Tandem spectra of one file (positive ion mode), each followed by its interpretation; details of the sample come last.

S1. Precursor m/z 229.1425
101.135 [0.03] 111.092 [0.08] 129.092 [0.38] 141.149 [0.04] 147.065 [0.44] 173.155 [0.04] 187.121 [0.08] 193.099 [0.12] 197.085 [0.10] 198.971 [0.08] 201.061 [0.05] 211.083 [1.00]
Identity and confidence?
Best ion formula, uncertain: C12H21O4+. A better scan would help confirm this. Some main peaks are unassigned, so the spectrum may be mixed. Retention 832 s.

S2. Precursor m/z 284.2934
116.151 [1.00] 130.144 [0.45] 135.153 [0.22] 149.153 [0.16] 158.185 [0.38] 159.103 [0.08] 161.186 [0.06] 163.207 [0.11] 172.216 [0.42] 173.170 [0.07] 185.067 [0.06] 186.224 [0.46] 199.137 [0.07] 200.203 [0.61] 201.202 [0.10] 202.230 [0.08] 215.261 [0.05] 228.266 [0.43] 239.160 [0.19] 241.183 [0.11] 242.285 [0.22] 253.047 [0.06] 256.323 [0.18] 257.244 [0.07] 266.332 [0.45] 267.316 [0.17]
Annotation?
Best ion formula, uncertain: C18H38NO+. A better scan would help confirm this. Some main peaks are unassigned, so the spectrum may be mixed. Retention 832 s.

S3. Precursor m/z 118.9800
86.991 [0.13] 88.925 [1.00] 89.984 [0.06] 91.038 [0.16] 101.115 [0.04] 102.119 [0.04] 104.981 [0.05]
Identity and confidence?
Likely inorganic or metal-containing ion. A better scan would help confirm this. Retention 832 s.

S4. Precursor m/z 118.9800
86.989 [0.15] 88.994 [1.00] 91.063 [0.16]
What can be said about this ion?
Likely inorganic or metal-containing ion. A better scan would help confirm this. Retention 830 s.

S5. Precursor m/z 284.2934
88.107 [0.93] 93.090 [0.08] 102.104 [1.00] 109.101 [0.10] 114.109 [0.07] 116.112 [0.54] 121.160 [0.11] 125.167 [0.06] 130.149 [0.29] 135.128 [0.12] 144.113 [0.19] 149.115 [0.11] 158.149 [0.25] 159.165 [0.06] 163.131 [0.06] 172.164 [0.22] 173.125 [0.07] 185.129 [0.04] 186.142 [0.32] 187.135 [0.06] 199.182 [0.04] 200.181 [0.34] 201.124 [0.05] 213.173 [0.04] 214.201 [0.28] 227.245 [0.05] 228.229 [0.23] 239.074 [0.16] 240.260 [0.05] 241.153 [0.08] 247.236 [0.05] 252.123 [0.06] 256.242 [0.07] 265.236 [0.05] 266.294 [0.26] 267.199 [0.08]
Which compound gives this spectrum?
Best ion formula, uncertain: C18H38NO+. A better scan would help confirm this. Some main peaks are unassigned, so the spectrum may be mixed. Retention 833 s.

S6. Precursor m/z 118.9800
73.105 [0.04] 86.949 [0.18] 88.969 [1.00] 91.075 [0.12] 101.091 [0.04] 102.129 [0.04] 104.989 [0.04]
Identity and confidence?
Likely inorganic or metal-containing ion. A better scan would help confirm this. Retention 832 s.

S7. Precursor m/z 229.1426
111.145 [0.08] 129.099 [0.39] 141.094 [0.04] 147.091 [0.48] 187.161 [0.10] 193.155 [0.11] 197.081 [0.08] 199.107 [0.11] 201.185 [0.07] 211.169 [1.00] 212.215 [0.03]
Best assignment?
Best ion formula, uncertain: C12H21O4+. A better scan would help confirm this. Some main peaks are unassigned, so the spectrum may be mixed. Retention 831 s.

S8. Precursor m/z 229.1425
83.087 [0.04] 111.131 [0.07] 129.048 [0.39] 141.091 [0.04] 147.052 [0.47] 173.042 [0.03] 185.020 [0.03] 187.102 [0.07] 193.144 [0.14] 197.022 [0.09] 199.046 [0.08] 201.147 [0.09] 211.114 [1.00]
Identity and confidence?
Best ion formula, uncertain: C12H21O4+. A better scan would help confirm this. Some main peaks are unassigned, so the spectrum may be mixed. Retention 835 s.

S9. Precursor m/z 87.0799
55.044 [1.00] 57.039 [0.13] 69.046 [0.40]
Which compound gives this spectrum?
Composition C5H11O+; not identified further. A better scan would help confirm this. Some main peaks are unassigned, so the spectrum may be mixed. Retention 833 s.

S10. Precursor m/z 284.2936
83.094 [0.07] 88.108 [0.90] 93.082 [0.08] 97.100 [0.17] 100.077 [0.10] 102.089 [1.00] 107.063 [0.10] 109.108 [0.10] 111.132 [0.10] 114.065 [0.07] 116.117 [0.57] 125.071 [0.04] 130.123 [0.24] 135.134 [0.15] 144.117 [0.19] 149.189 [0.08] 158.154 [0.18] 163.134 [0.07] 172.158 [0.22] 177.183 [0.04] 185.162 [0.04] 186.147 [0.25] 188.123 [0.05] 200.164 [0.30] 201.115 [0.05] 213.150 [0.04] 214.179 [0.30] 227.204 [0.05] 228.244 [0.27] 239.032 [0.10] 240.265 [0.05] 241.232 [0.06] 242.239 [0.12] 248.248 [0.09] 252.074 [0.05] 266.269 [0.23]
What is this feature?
Best ion formula, uncertain: C18H38NO+. A better scan would help confirm this. Some main peaks are unassigned, so the spectrum may be mixed. Retention 831 s.

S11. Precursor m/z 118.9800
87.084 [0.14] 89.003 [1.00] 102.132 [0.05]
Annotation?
Likely inorganic or metal-containing ion. A better scan would help confirm this. Retention 834 s.

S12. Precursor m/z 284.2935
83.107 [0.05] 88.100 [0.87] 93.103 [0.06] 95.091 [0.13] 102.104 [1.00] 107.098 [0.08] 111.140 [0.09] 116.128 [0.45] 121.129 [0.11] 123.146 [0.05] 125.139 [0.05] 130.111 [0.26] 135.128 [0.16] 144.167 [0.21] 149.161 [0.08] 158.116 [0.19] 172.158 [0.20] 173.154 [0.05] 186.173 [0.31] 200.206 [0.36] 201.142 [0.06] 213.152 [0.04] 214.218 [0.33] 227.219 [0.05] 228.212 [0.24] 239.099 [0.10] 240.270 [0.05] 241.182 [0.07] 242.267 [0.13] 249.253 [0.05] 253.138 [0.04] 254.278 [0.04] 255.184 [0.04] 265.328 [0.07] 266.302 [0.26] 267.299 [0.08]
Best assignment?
Best ion formula, uncertain: C18H38NO+. A better scan would help confirm this. Some main peaks are unassigned, so the spectrum may be mixed. Retention 835 s.

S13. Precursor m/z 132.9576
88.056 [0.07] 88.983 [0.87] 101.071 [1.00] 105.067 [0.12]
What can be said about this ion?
Likely inorganic or metal-containing ion. A better scan would help confirm this. Retention 834 s.

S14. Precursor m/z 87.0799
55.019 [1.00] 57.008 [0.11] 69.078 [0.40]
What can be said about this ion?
Best ion formula, uncertain: C5H11O+. A better scan would help confirm this. Some main peaks are unassigned, so the spectrum may be mixed. Retention 832 s.

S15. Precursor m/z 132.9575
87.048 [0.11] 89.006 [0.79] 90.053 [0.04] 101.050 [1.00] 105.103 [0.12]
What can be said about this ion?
Likely inorganic or metal-containing ion. A better scan would help confirm this. Retention 833 s.

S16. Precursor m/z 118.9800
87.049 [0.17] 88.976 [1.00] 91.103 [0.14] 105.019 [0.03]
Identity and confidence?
Likely inorganic or metal-containing ion. A better scan would help confirm this. Retention 835 s.

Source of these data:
Mass spectrometer: LTQ Orbitrap Velos (Thermo Scientific)
Run type: pooled QC
Dataset: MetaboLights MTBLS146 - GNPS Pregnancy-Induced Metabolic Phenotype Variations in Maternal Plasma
